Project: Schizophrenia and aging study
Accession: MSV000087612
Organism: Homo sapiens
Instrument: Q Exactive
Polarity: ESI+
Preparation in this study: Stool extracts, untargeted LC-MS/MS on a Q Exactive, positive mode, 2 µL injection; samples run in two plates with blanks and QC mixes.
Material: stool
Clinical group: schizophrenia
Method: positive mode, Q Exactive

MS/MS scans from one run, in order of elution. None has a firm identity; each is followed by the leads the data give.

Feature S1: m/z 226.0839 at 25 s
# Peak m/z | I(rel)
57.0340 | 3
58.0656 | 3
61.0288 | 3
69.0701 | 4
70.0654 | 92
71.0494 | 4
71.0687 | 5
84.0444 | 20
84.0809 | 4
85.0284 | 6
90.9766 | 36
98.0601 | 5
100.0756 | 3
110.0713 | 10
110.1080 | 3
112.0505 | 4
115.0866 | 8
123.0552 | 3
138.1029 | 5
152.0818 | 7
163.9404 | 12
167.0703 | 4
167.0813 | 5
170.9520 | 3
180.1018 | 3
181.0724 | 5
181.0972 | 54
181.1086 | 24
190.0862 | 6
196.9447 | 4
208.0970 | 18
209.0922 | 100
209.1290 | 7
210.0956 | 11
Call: Best ion formula, uncertain: C12H13NNaO2+. Another ion of the same compound would help confirm this. Much of the strong signal is not assigned to this ion.

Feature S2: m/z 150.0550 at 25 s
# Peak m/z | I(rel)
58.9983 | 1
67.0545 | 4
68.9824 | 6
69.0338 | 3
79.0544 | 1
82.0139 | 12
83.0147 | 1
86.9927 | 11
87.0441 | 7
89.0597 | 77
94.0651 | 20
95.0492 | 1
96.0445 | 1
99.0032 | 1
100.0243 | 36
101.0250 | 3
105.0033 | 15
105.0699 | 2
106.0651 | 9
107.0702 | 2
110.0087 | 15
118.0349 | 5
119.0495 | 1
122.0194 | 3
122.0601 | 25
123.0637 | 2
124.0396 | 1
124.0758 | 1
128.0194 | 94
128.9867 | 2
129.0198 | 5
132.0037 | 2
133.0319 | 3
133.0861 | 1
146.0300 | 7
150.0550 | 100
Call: Precursor loses CO to 122.0601. Best ion formula, uncertain: C8H8NO2+. Much of the strong signal is not assigned to this ion.

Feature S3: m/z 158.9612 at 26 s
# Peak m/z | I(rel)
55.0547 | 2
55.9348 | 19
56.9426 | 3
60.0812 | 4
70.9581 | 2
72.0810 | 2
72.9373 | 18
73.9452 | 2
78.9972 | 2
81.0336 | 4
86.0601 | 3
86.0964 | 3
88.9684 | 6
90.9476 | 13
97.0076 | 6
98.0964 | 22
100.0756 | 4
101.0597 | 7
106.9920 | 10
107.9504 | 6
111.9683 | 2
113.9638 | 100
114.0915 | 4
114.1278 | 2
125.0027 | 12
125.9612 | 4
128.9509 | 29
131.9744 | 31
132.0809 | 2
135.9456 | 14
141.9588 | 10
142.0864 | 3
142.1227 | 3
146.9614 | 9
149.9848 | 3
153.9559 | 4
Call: Likely inorganic or metal-containing ion. (p = 0.80)

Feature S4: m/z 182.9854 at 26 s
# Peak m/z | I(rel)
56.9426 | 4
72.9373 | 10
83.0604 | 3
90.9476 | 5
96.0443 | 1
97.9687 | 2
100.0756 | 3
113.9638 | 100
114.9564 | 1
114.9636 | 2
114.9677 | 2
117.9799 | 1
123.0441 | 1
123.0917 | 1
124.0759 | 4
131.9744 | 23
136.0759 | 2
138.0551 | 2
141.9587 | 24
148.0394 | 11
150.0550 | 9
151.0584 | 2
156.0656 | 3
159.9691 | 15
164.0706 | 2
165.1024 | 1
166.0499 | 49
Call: Likely inorganic or metal-containing ion. (p = 0.80)

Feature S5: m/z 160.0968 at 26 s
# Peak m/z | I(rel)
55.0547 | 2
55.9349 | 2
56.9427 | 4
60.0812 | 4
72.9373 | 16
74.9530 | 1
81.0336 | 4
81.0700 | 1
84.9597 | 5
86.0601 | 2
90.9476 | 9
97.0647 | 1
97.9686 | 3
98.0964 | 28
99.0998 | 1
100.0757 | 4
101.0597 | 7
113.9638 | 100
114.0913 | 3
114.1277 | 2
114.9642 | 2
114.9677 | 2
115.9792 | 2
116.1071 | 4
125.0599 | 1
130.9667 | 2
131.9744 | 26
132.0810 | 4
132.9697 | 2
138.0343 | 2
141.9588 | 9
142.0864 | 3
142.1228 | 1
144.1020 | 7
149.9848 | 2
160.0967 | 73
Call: Peaks explained: 101.0597 C5H9O2+, 98.0964 C6H12N+, 81.0336 C5H5O+, 60.0812 C3H10N+. Best ion formula, uncertain: C7H14NO3+.

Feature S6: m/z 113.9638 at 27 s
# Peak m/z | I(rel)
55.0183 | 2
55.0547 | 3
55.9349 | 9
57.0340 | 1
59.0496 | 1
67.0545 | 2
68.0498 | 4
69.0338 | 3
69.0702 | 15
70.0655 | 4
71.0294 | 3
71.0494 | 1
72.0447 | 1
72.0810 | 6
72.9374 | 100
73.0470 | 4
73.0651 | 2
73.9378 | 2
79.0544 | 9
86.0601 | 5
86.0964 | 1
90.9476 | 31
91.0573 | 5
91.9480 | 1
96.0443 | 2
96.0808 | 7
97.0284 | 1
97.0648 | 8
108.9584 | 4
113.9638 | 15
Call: Likely iron adduct ion: FeC2H4NO+. (p = 0.97)

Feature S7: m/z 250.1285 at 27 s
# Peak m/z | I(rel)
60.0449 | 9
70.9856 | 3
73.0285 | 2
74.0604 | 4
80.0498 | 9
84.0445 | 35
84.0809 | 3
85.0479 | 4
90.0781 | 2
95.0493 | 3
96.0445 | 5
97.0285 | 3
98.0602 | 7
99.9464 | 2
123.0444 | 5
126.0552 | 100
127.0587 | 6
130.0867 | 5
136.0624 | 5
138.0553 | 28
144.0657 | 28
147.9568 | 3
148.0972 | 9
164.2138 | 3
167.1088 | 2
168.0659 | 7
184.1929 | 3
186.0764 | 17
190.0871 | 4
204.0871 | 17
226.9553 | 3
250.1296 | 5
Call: Precursor loses C2H6O to 204.0871. [M+H]+ of C10H19NO6; best candidate, uncertain: CCOC1OC(CO)C(O)C(O)C1NC(C)=O. Likely class: Organooxygen compounds. (p = 0.69).
Candidates for C10H19NO6 [M+H]+, with the chance of each: CCOC1OC(CO)C(O)C(O)C1NC(C)=O, p=69%; other, p=31%

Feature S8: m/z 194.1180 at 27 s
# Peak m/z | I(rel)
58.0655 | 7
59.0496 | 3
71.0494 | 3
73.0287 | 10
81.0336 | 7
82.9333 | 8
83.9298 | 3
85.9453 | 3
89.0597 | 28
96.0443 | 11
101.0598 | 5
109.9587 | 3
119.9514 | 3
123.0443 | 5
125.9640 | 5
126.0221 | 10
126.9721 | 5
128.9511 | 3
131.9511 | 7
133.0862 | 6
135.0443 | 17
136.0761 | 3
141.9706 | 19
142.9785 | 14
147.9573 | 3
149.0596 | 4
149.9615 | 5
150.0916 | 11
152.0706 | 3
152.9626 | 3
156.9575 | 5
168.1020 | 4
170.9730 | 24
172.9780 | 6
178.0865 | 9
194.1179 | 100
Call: Precursor loses C3H6 to 152.0706, C2H7N to 149.0596, C3H9N to 135.0443. C11H16NO2+; most likely C11H15NO2 as [M+H]+. No structure assigned. This scan alone may not settle the call. (p = 0.78)

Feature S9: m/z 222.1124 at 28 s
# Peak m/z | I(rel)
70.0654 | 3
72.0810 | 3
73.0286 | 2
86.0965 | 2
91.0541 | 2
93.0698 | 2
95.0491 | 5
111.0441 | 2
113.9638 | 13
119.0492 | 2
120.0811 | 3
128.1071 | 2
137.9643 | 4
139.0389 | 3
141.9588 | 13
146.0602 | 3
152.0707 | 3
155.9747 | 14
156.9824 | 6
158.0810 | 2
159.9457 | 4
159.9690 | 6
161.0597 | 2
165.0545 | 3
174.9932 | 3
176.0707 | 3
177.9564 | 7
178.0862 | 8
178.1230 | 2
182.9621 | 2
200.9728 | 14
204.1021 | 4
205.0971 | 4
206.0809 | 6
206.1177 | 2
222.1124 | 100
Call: Precursor loses H2O to 204.1021, CO2 to 178.1230, C2H6O to 176.0707, C5H7NO3 to 93.0698. The ion is C12H16NO3+. This scan alone may not settle the call.

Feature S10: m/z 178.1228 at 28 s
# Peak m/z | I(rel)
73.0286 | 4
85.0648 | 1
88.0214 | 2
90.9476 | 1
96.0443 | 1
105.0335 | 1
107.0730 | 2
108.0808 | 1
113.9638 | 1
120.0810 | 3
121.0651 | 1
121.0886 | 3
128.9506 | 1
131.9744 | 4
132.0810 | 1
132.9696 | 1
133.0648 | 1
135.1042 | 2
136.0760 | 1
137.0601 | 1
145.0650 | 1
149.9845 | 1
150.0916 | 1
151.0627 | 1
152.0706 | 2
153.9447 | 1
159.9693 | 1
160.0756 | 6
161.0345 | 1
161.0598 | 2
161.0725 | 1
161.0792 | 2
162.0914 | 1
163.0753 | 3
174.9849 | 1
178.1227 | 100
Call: Precursor loses C2H4 to 150.0916, C3H6 to 136.0760, C2H7N to 133.0648, C2H6O to 132.0810. The ion is C11H16NO+. This scan alone may not settle the call.

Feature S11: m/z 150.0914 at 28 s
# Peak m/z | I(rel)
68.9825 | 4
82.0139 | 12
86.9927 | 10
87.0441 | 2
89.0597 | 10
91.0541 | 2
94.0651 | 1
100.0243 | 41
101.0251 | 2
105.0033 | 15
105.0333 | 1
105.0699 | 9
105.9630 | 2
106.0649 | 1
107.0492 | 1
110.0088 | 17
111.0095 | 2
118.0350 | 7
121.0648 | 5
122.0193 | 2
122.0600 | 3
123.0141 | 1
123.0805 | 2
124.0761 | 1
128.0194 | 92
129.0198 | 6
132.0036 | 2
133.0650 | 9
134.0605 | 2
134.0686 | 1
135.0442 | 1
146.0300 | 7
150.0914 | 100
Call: Best ion formula, uncertain: C9H12NO+. This scan alone may not settle the call. Much of the strong signal is not assigned to this ion.

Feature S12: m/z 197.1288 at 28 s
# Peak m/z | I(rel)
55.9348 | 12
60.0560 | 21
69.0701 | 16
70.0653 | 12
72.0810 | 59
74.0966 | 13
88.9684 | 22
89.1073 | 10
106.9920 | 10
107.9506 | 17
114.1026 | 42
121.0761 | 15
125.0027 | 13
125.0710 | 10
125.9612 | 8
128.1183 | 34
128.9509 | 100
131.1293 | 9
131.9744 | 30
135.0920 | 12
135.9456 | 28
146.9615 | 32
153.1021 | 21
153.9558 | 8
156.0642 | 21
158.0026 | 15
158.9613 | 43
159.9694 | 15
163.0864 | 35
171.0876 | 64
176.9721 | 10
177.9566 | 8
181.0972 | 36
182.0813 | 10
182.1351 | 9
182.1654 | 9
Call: Best ion formula, uncertain: C10H17N2O2+. This scan alone may not settle the call. Much of the strong signal is not assigned to this ion.

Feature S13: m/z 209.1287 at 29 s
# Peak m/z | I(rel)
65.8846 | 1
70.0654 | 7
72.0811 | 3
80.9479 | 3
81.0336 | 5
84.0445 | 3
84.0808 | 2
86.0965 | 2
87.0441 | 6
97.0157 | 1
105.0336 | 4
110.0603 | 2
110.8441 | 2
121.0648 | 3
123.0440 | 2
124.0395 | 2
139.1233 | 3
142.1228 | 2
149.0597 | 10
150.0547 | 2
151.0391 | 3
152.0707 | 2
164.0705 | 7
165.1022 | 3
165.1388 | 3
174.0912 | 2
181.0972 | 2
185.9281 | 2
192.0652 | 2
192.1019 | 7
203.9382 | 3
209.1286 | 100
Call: Precursor loses NH3 to 192.1019, CO2 to 165.1388, C2H7N to 164.0705, C3H9N to 150.0547. Best ion formula, uncertain: C11H17N2O2+. (p = 0.55)

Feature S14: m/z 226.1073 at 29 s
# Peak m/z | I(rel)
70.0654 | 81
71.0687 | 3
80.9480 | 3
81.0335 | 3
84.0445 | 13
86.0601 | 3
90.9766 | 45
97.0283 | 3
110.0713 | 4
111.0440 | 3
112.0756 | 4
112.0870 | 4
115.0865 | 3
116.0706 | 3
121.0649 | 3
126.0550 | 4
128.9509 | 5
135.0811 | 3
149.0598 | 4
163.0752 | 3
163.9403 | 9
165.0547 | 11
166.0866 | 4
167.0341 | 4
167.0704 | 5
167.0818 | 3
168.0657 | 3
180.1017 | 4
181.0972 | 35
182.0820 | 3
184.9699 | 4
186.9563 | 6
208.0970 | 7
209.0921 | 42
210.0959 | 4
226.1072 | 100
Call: Peaks explained: 208.0970 C11H14NO3+, 165.0547 C9H9O3+, 84.0445 C4H6NO+, 70.0654 C4H8N+. The ion is C11H16NO4+.

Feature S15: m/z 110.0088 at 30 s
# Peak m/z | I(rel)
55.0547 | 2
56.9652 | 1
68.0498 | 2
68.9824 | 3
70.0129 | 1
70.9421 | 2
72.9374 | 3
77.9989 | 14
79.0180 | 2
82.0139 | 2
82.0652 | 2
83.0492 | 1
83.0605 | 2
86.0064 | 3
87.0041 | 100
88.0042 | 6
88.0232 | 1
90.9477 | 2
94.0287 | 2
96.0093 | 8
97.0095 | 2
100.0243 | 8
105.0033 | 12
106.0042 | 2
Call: Likely magnesium adduct ion: MgC3H4NO2+. (p = 0.94)

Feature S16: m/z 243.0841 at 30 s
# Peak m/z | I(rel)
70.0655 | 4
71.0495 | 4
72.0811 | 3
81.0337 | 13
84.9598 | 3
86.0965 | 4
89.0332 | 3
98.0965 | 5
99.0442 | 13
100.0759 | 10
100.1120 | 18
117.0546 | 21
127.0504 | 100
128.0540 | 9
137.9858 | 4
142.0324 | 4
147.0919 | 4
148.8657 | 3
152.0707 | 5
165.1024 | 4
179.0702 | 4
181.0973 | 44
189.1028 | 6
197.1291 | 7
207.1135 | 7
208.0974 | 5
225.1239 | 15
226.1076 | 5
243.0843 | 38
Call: Low-mass fragments fit 127.0504 C5H7N2O2+, 117.0546 C5H9O3+, 100.0759 C5H10NO+, 99.0442 C5H7O2+, 81.0337 C5H5O+. No formula scored well. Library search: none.
